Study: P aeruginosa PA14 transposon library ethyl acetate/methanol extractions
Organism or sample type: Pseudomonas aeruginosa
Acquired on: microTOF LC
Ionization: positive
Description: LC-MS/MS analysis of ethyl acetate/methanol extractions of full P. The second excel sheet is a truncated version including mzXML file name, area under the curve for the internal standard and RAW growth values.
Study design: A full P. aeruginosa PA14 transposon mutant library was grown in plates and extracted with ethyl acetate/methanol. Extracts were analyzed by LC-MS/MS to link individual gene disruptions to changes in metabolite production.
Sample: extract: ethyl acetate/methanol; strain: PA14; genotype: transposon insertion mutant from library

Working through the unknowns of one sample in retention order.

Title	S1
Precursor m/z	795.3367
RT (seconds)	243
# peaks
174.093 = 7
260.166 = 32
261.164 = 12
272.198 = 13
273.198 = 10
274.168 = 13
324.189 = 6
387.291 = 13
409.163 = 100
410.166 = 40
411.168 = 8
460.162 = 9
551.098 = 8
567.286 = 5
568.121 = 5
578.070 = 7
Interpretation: Likely formula C22H26O6 ([2M+Na]+, ion C44H52NaO12+). This ion alone may not settle the call.
Peak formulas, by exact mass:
  m/z 551.098 C29H20NaO10+

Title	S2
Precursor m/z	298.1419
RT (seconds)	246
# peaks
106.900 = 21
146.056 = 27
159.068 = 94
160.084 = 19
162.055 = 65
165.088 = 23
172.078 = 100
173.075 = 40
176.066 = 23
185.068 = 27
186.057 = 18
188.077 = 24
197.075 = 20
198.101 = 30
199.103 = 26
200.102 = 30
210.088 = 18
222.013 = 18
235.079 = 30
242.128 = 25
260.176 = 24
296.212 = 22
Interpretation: Tentative composition C18H20NO3+. A better scan would help confirm this.

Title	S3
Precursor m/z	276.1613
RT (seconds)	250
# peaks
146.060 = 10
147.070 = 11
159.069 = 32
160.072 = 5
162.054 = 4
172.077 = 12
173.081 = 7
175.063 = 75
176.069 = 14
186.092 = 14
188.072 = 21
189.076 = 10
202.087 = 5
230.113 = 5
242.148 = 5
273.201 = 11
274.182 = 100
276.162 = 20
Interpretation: Tentative composition C16H22NO3+. A better scan would help confirm this.
Structure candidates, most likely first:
  0.06 2-heptyl-1,3-dihydroxyquinolin-4-one, CCCCCCCc1c(O)c(=O)c2ccccc2n1O as [M+H]+
  0.05 1-hydroxy-2-(7-hydroxyheptyl)quinolin-1-ium-4-ol, OCCCCCCCc1cc(O)c2ccccc2[n+]1O as [M+H]+
  0.05 3-hydroxy-2-(7-hydroxyheptyl)-1H-quinolin-4-one, OCCCCCCCc1nc2ccccc2c(O)c1O as [M+H]+ (in silico)
  0.84 other
Peak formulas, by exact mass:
  m/z 146.060 C9H8NO+ loss of C7H14O2
  m/z 162.054 C9H8NO2+ loss of C7H14O
  m/z 172.077 C11H10NO+ loss of C5H12O2
  m/z 186.092 C12H12NO+ loss of C4H10O2
  m/z 188.072 C11H10NO2+ loss of C5H12O
  m/z 202.087 C12H12NO2+ loss of C4H10O
  m/z 276.162 C16H22NO3+ precursor

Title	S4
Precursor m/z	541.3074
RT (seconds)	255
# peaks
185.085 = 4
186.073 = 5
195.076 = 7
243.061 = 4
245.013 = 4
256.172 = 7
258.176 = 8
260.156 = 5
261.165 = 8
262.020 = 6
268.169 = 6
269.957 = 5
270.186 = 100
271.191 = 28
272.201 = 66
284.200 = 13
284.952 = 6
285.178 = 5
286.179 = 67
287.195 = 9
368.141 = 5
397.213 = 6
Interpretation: Tentative composition C32H42N2NaO4+. This ion alone may not settle the call.
Peak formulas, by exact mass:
  m/z 186.073 C6H13NNaO4+
  m/z 243.061 C12H12NaO4+
  m/z 256.172 C17H22NO+
  m/z 261.165 C20H21+
  m/z 270.186 C18H24NO+

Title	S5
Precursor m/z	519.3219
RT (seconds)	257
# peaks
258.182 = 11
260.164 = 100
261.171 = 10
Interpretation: Tentative composition C32H43N2O4+.
Peak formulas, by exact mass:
  m/z 260.164 C16H22NO2+

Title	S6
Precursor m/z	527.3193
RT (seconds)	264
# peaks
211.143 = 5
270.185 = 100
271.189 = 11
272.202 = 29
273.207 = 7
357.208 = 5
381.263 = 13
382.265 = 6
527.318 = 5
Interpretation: [M+Na]+ of C26H48O9; a weak lead is Rha-C10-C10, CCCCCCCC(CC(=O)O)OC(=O)CC(CCCCCCC)OC1OC(C)C(O)C(O)C1O or something close to it.
Structure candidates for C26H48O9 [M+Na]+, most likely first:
  0.56 Rha-C10-C10, CCCCCCCC(CC(=O)O)OC(=O)CC(CCCCCCC)OC1OC(C)C(O)C(O)C1O
  0.44 other
Peak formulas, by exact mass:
  m/z 357.208 C15H33O9+ loss of C11H15Na
  m/z 527.318 C26H48NaO9+ precursor

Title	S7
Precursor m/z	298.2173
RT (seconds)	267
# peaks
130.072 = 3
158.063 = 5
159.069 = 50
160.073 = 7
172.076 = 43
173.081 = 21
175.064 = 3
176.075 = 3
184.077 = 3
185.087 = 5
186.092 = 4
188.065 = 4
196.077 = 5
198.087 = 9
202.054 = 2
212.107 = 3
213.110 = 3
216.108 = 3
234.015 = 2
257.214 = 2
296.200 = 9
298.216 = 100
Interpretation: [M+H]+ of C20H27NO; a weak lead is CCCCCCCCC=CCc1cc(=O)c2ccccc2[nH]1 or something close to it.
Structure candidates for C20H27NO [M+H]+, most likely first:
  0.50 CCCCCCCCC=CCc1cc(=O)c2ccccc2[nH]1
  0.06 2-[(E)-dec-1-enyl]-1-methylquinolin-4-one, CCCCCCCCC=Cc1cc(=O)c2ccccc2n1C
  0.04 2-octyl-1-prop-1-enylquinolin-4-one, CC=Cn1c(CCCCCCCC)cc(=O)c2ccccc21
  0.40 other
Peak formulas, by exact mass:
  m/z 172.076 C11H10NO+ loss of C9H18
  m/z 184.077 C12H10NO+ loss of C8H18
  m/z 186.092 C12H12NO+ loss of C8H16
  m/z 212.107 C14H14NO+ loss of C6H14
  m/z 298.216 C20H28NO+ precursor

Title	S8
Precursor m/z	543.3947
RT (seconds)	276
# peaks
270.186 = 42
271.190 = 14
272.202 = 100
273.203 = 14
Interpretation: Tentative composition C36H51N2O2+.
Peak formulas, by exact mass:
  m/z 270.186 C18H24NO+
  m/z 272.202 C18H26NO+

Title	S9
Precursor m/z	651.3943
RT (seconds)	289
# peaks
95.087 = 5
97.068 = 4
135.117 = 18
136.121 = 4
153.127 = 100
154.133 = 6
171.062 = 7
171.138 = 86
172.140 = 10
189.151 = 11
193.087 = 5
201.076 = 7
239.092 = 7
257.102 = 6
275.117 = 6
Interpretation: [M+H]+ of C32H58O13; a weak lead is Rha-Rha-C10-C10, CCCCCCCC(CC(=O)O)OC(=O)CC(CCCCCCC)OC1OC(C)C(O)C(O)C1OC1OC(C)C(O)C(O)C1O or something close to it. Likely class: Fatty Acyls.
Structure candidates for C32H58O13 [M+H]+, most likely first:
  0.60 Rha-Rha-C10-C10, CCCCCCCC(CC(=O)O)OC(=O)CC(CCCCCCC)OC1OC(C)C(O)C(O)C1OC1OC(C)C(O)C(O)C1O
  0.12 CCCCCCCC(CC(=O)O)OC(=O)CC(CCCCCCC)OC1OC(C)C(O)C(OC2OC(C)C(O)C(O)C2O)C1O
  0.28 other
Peak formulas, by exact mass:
  m/z 95.087 C7H11+
  m/z 135.117 C10H15+
  m/z 153.127 C10H17O+
  m/z 171.138 C10H19O2+
  m/z 193.087 C11H13O3+
  m/z 201.076 C9H13O5+
  m/z 239.092 C12H15O5+
  m/z 257.102 C12H17O6+

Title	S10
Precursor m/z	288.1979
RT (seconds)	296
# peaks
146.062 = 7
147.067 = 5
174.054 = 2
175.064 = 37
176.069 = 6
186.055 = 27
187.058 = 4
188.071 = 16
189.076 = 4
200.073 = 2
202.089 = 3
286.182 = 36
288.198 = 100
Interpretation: Reads as calcium adduct ion (CaC17H30N+).

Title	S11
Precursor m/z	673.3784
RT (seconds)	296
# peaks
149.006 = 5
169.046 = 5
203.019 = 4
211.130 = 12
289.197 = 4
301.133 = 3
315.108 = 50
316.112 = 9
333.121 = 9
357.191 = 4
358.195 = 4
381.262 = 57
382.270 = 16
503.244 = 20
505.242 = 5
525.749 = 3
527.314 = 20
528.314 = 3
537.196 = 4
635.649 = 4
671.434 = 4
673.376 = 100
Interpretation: [M+Na]+ of C32H58O13; a weak lead is Rha-Rha-C10-C10, CCCCCCCC(CC(=O)O)OC(=O)CC(CCCCCCC)OC1OC(C)C(O)C(O)C1OC1OC(C)C(O)C(O)C1O or something close to it.
Structure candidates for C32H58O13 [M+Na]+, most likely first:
  0.63 Rha-Rha-C10-C10, CCCCCCCC(CC(=O)O)OC(=O)CC(CCCCCCC)OC1OC(C)C(O)C(O)C1OC1OC(C)C(O)C(O)C1O
  0.06 CCCCCCCC(CC(=O)O)OC(=O)CC(CCCCCCC)OC1OC(C)C(O)C(OC2OC(C)C(O)C(O)C2O)C1O
  0.05 CCCCCCCC(CC(=O)O)OC(=O)CC(CCCCCCC)OC1(OC2OC(C)C(O)C(O)C2O)COC(C)C(O)C1O
  0.04 CCCCCC(C)C(CC(=O)O)OC(=O)CC(OC1OC(C)C(O)C(O)C1OC1OC(C)C(O)C(O)C1O)C(C)CCCCC
  0.22 other
Peak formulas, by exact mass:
  m/z 149.006 C2H6NaO6+
  m/z 169.046 C6H10NaO4+
  m/z 203.019 C7H7O7+
  m/z 211.130 C10H20NaO3+
  m/z 289.197 C22H25+
  m/z 527.314 C26H48NaO9+ loss of C6H10O4
  m/z 673.376 C32H58NaO13+ precursor

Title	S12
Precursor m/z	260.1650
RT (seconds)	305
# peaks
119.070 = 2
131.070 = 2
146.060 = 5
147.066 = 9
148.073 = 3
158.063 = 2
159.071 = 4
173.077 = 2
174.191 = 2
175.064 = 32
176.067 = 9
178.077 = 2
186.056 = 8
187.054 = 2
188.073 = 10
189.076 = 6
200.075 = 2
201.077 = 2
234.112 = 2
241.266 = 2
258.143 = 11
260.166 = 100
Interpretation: Tentative composition C16H22NO2+. A better scan would help confirm this.

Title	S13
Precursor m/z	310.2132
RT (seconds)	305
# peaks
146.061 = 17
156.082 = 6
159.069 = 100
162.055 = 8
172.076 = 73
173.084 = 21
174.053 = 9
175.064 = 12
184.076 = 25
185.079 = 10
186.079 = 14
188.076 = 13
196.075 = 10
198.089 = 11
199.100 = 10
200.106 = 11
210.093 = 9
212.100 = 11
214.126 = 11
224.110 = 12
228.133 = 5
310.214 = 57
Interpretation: Likely formula C21H27NO ([M+H]+, ion C21H28NO+).
Peak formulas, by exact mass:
  m/z 146.061 C9H8NO+ loss of C12H20
  m/z 156.082 C11H10N+ loss of C10H18O
  m/z 172.076 C11H10NO+ loss of C10H18
  m/z 184.076 C12H10NO+ loss of C9H18
  m/z 196.075 C13H10NO+ loss of C8H18
  m/z 198.089 C13H12NO+ loss of C8H16
  m/z 200.106 C13H14NO+ loss of C8H14
  m/z 210.093 C14H12NO+ loss of C7H16
  m/z 310.214 C21H28NO+ precursor

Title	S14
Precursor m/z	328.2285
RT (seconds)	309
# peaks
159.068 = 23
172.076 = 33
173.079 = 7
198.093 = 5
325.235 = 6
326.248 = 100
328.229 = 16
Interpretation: Likely formula C21H29NO2 ([M+H]+, ion C21H30NO2+).

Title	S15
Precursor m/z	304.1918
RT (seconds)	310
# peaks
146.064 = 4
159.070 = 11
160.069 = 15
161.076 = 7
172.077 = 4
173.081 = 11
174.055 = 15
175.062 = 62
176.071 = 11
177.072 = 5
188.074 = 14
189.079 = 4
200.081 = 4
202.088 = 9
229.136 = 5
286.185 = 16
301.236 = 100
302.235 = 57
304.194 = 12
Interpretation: Tentative composition C18H26NO3+. Much of the strong signal is not assigned to this ion.

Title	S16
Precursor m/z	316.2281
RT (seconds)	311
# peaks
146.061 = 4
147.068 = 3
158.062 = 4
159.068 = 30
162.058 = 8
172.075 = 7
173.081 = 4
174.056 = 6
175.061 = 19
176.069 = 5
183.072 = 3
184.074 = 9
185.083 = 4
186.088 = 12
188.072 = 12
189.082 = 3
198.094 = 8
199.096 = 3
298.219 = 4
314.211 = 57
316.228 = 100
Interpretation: Likely formula C20H29NO2 ([M+H]+, ion C20H30NO2+).

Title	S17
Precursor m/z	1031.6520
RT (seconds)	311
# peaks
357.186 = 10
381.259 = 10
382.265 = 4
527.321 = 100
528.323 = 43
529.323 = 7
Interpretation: Composition C52H96NaO18+; not identified further. Much of the strong signal is not assigned to this ion.

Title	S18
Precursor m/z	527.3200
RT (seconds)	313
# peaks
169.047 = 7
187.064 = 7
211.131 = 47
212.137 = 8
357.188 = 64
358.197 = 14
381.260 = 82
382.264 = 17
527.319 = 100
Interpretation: [M+Na]+ of C26H48O9; probably Rha-C10-C10, CCCCCCCC(CC(=O)O)OC(=O)CC(CCCCCCC)OC1OC(C)C(O)C(O)C1O or a near isomer. Likely class: Fatty Acyls.
Structure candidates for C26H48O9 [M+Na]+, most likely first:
  0.79 Rha-C10-C10, CCCCCCCC(CC(=O)O)OC(=O)CC(CCCCCCC)OC1OC(C)C(O)C(O)C1O
  0.21 other
Peak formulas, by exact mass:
  m/z 169.047 C6H10NaO4+
  m/z 381.260 C20H38NaO5+ loss of C6H10O4
  m/z 527.319 C26H48NaO9+ precursor

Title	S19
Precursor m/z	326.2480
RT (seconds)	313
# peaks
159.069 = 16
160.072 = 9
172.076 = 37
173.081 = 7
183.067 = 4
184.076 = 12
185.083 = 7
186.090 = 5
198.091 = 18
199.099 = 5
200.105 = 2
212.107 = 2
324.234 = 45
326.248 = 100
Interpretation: Likely formula C22H31NO ([M+H]+, ion C22H32NO+). Likely class: Quinolines and derivatives.
Structure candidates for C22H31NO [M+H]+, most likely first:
  0.30 2-[(E)-tridec-4-enyl]-1H-quinolin-4-one, CCCCCCCCC=CCCCc1cc(=O)c2ccccc2[nH]1
  0.70 other
Peak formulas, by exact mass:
  m/z 172.076 C11H10NO+ loss of C11H22
  m/z 184.076 C12H10NO+ loss of C10H22
  m/z 186.090 C12H12NO+ loss of C10H20
  m/z 198.091 C13H12NO+ loss of C9H20
  m/z 200.105 C13H14NO+ loss of C9H18
  m/z 212.107 C14H14NO+ loss of C8H18
  m/z 326.248 C22H32NO+ precursor

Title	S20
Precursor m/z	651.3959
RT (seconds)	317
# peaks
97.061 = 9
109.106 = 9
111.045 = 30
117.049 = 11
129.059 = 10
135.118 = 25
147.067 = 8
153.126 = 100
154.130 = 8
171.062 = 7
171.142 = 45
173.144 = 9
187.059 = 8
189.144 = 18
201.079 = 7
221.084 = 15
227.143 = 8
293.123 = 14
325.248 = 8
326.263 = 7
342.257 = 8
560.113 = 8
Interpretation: Likely formula C32H58O13 ([M+H]+, ion C32H59O13+).
Structure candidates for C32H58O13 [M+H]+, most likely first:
  0.30 CCCCCCCC(CC(=O)O)OC(=O)CC(CCCCCCC)OC1OC(C)C(O)C(OC2OC(C)C(O)C(O)C2O)C1O
  0.30 Rha-Rha-C10-C10, CCCCCCCC(CC(=O)O)OC(=O)CC(CCCCCCC)OC1OC(C)C(O)C(O)C1OC1OC(C)C(O)C(O)C1O
  0.40 other
Peak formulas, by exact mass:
  m/z 111.045 C6H7O2+
  m/z 135.118 C10H15+
  m/z 147.067 C6H11O4+
  m/z 153.126 C10H17O+
  m/z 187.059 C8H11O5+
  m/z 227.143 C16H19O+
  m/z 293.123 C12H21O8+

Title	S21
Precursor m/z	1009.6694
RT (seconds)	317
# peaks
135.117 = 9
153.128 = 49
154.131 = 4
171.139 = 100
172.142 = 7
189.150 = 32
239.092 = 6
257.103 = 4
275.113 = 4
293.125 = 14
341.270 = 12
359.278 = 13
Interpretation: Tentative composition C52H97O18+.
Structure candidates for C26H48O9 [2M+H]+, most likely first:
  0.30 Rha-C10-C10, CCCCCCCC(CC(=O)O)OC(=O)CC(CCCCCCC)OC1OC(C)C(O)C(O)C1O
  0.70 other
Peak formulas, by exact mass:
  m/z 135.117 C10H15+
  m/z 153.128 C10H17O+
  m/z 171.139 C10H19O2+
  m/z 189.150 C10H21O3+
  m/z 239.092 C12H15O5+
  m/z 257.103 C12H17O6+
  m/z 275.113 C12H19O7+
  m/z 293.125 C12H21O8+
  m/z 341.270 C20H37O4+
  m/z 359.278 C20H39O5+

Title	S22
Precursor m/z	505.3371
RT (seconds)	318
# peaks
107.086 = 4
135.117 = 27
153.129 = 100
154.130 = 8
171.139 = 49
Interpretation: [M+H]+ of C26H48O9; probably Rha-C10-C10, CCCCCCCC(CC(=O)O)OC(=O)CC(CCCCCCC)OC1OC(C)C(O)C(O)C1O or a near isomer.
Structure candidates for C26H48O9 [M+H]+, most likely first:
  0.79 Rha-C10-C10, CCCCCCCC(CC(=O)O)OC(=O)CC(CCCCCCC)OC1OC(C)C(O)C(O)C1O
  0.21 other
Peak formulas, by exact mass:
  m/z 107.086 C8H11+
  m/z 135.117 C10H15+
  m/z 153.129 C10H17O+
  m/z 171.139 C10H19O2+
